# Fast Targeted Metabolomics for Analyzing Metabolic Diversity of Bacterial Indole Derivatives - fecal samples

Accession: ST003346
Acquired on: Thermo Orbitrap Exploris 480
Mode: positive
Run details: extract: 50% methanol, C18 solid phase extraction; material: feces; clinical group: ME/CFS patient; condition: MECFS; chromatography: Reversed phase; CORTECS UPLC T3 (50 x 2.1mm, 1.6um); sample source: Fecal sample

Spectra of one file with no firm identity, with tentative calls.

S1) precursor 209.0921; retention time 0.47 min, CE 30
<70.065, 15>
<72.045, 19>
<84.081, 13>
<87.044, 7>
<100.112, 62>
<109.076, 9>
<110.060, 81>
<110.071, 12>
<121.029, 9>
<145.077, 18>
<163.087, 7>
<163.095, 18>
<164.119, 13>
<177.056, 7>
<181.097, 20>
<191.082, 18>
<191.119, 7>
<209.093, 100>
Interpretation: C10H13N2O3+; most likely C10H12N2O3 as [M+H]+. No structure assigned. A better scan would help confirm this.
Peaks: m/z 209.093 precursor; m/z 191.082 C10H11N2O2+ loss of H2O; m/z 181.097 C9H13N2O2+ loss of CO; m/z 163.087 C9H11N2O+ loss of CH2O2; m/z 145.077 C9H9N2+ loss of CH2O2 + H2O; m/z 121.029 C7H5O2+ loss of C3H8N2O; m/z 110.060 C6H8NO+ loss of C4H5NO2; m/z 109.076 C6H9N2+ loss of C4H4O3; m/z 87.044 C4H7O2+ loss of C6H6N2O; m/z 84.081 C5H10N+ loss of C5H3NO3; m/z 72.045 C3H6NO+ loss of C7H7NO2; m/z 70.065 C4H8N+ loss of C6H5NO3

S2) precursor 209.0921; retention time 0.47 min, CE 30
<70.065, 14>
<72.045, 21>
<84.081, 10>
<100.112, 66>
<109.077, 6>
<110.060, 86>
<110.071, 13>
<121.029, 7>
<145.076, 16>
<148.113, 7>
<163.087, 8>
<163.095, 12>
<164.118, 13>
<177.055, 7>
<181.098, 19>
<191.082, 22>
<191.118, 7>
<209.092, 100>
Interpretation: C10H13N2O3+; most likely C10H12N2O3 as [M+H]+. No structure assigned.
Peaks: m/z 209.092 precursor; m/z 191.082 C10H11N2O2+ loss of H2O; m/z 181.098 C9H13N2O2+ loss of CO; m/z 163.087 C9H11N2O+ loss of CH2O2; m/z 145.076 C9H9N2+ loss of CH2O2 + H2O; m/z 121.029 C7H5O2+ loss of C3H8N2O; m/z 110.060 C6H8NO+ loss of C4H5NO2; m/z 109.077 C6H9N2+ loss of C4H4O3; m/z 84.081 C5H10N+ loss of C5H3NO3; m/z 72.045 C3H6NO+ loss of C7H7NO2; m/z 70.065 C4H8N+ loss of C6H5NO3

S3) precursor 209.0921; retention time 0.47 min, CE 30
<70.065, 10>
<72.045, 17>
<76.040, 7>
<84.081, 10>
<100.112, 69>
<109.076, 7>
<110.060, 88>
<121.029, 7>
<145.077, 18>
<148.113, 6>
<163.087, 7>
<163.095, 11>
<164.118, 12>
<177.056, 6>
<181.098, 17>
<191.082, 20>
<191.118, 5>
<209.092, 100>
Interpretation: C10H13N2O3+; most likely C10H12N2O3 as [M+H]+. No structure assigned.
Peaks: m/z 209.092 precursor; m/z 191.082 C10H11N2O2+ loss of H2O; m/z 181.098 C9H13N2O2+ loss of CO; m/z 163.087 C9H11N2O+ loss of CH2O2; m/z 145.077 C9H9N2+ loss of CH2O2 + H2O; m/z 121.029 C7H5O2+ loss of C3H8N2O; m/z 110.060 C6H8NO+ loss of C4H5NO2; m/z 109.076 C6H9N2+ loss of C4H4O3; m/z 84.081 C5H10N+ loss of C5H3NO3; m/z 76.040 C2H6NO2+ loss of C8H7NO; m/z 72.045 C3H6NO+ loss of C7H7NO2; m/z 70.065 C4H8N+ loss of C6H5NO3
